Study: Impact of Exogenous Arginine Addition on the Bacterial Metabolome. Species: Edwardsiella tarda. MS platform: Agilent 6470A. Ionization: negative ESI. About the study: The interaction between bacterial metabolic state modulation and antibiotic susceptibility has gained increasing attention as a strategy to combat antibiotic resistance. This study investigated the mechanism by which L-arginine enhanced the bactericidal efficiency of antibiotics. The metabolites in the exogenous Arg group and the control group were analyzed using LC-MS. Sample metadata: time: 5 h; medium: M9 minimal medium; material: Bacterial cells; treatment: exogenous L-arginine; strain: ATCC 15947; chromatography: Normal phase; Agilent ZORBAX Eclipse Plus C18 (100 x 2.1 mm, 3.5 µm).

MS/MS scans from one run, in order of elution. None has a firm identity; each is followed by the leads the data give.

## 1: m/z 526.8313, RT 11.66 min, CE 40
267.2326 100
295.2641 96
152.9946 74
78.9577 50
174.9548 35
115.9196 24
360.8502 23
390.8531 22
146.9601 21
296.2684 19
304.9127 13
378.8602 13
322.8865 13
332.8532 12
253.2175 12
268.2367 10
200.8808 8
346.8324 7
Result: Reads as inorganic or metal-containing ion. The spectrum may be mixed.

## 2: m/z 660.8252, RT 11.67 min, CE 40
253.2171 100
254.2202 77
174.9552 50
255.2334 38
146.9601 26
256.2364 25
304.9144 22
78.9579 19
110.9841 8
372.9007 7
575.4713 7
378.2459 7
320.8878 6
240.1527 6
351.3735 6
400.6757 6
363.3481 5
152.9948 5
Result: Reads as inorganic or metal-containing ion. This scan alone may not settle the call. The spectrum may be mixed.

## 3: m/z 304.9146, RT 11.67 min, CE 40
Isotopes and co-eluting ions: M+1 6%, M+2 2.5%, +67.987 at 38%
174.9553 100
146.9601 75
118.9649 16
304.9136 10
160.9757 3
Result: Reads as inorganic or metal-containing ion.

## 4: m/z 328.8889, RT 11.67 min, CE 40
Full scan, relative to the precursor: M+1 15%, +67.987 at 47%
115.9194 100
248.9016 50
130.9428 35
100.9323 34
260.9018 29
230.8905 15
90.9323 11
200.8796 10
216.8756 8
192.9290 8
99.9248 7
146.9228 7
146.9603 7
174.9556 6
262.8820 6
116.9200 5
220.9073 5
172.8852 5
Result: Reads as inorganic or metal-containing ion.

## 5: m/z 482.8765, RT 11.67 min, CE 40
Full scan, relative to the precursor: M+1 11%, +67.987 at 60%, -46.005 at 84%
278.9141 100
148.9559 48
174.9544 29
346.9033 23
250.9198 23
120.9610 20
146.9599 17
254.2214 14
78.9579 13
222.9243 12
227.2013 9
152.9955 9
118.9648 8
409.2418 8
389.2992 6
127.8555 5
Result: Reads as inorganic or metal-containing ion.

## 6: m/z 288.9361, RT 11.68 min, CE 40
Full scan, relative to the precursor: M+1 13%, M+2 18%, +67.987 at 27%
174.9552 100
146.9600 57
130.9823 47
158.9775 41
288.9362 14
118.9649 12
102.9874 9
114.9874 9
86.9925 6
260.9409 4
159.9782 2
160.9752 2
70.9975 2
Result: Reads as inorganic or metal-containing ion.

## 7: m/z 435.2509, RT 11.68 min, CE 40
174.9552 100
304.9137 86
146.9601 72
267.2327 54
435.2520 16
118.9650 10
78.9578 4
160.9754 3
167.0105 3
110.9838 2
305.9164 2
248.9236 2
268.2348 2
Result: Likely formula C21H41O7P ([M-H]-, ion C21H40O7P-). Some main peaks are unassigned, so the spectrum may be mixed. The spectrum may be mixed.

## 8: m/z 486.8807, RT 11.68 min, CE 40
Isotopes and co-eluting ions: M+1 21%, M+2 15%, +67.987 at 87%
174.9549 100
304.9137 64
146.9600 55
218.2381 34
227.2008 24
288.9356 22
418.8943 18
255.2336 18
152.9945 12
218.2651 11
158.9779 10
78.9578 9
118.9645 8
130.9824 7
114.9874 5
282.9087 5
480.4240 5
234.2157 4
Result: Reads as inorganic or metal-containing ion.

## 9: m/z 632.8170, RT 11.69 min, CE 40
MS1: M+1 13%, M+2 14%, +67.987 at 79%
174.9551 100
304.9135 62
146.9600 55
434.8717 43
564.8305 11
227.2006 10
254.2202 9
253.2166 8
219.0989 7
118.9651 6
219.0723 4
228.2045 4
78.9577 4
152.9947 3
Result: Reads as inorganic or metal-containing ion.

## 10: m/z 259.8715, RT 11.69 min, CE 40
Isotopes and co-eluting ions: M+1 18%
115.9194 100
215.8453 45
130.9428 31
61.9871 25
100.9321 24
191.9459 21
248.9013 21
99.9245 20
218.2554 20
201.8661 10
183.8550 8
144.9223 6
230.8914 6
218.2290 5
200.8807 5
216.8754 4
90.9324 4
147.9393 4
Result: Reads as inorganic or metal-containing ion.

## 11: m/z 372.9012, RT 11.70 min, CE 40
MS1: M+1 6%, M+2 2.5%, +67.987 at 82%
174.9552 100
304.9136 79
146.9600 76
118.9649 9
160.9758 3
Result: Reads as inorganic or metal-containing ion.

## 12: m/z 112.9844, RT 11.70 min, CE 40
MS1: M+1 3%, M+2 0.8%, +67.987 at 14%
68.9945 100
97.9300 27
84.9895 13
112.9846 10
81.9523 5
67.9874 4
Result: [M-H]- of C2HF3O2; a weak lead is Trifluoroacetic acid, O=C(O)C(F)(F)F or something close to it. Likely class: Carboxylic acids and derivatives.
Peaks:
  68.9945 CF3-
  84.9895 CF3O-
  112.9846 precursor
Possible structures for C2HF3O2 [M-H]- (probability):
  0.49 Trifluoroacetic acid, O=C(O)C(F)(F)F
  0.51 not listed

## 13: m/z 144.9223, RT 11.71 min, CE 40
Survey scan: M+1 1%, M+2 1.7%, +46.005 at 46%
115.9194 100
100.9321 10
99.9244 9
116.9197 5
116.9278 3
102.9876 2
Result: Probably not a sample metabolite as such: iron adduct ion, FeC2HO4-.

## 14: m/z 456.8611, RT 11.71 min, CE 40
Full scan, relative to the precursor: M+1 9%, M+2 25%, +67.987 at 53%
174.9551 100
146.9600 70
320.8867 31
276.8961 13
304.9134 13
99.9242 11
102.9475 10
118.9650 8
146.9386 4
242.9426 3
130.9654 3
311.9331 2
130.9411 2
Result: Reads as inorganic or metal-containing ion.

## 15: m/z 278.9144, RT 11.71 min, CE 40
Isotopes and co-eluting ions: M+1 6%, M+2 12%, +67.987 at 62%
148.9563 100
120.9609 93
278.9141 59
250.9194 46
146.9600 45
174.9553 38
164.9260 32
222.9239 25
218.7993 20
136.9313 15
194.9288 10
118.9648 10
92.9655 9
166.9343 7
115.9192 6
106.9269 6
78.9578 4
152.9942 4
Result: Reads as inorganic or metal-containing ion.

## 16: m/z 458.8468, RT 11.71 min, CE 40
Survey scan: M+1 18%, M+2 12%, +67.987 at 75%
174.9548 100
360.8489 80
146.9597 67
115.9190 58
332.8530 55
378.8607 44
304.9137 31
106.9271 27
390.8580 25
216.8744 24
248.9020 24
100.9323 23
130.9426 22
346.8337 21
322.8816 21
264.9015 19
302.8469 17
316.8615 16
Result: Reads as inorganic or metal-containing ion.

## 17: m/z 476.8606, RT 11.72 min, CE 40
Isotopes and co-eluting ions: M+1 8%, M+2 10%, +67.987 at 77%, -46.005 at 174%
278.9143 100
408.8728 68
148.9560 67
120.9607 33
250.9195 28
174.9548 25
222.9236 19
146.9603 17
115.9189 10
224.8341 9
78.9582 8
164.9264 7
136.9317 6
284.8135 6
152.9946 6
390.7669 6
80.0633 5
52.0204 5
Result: Reads as inorganic or metal-containing ion.

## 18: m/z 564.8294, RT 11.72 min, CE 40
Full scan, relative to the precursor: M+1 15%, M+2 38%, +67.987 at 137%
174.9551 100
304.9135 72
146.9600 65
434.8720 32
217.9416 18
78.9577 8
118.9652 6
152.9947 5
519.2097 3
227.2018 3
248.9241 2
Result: Reads as inorganic or metal-containing ion.

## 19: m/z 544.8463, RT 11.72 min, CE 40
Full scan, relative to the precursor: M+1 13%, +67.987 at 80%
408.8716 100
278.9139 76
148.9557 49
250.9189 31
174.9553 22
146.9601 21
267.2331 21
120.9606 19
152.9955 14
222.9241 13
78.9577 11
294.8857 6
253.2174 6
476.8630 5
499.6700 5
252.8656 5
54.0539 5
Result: Reads as inorganic or metal-containing ion.

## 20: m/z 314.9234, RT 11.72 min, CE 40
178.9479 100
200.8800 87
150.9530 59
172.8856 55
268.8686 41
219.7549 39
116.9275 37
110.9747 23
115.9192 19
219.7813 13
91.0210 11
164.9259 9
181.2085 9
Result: Reads as inorganic or metal-containing ion. The spectrum may be mixed.

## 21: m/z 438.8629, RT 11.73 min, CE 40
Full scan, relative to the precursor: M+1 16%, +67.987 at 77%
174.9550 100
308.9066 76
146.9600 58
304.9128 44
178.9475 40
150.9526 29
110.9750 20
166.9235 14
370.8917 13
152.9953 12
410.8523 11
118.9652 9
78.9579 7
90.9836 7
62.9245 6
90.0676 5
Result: Reads as inorganic or metal-containing ion.

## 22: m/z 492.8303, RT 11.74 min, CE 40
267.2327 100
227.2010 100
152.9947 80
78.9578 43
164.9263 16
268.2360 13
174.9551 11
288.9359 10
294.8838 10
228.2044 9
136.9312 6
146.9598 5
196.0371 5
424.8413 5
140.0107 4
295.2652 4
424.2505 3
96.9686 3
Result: Reads as inorganic or metal-containing ion. This scan alone may not settle the call. The spectrum may be mixed.

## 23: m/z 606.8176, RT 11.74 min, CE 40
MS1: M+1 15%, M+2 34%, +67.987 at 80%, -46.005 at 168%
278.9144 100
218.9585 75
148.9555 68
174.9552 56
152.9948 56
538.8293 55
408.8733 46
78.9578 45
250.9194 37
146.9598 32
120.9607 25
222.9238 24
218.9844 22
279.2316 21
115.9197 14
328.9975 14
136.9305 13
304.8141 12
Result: Reads as inorganic or metal-containing ion.

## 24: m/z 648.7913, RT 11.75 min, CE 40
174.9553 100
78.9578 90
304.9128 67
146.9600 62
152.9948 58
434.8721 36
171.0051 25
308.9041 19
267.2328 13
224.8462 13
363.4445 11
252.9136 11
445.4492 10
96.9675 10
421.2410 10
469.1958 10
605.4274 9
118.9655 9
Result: Reads as inorganic or metal-containing ion. The spectrum may be mixed.

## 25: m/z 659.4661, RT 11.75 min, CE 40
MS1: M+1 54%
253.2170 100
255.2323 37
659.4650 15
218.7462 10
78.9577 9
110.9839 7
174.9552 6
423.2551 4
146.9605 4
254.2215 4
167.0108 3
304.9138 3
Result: Likely formula C36H69O8P ([M-H]-, ion C36H68O8P-). Likely class: Glycerophospholipids.
Peaks:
  78.9577 O3P-
  110.9839 CH4O4P-
  253.2170 C16H29O2-
  255.2323 C16H31O2-
  659.4650 precursor
Possible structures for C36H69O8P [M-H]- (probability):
  0.29 CCCCC=CCCCCCCCCCC(=O)OC(COC(=O)CCCCCCCCCCCCCCC)COP(=O)(O)OC
  0.71 not listed
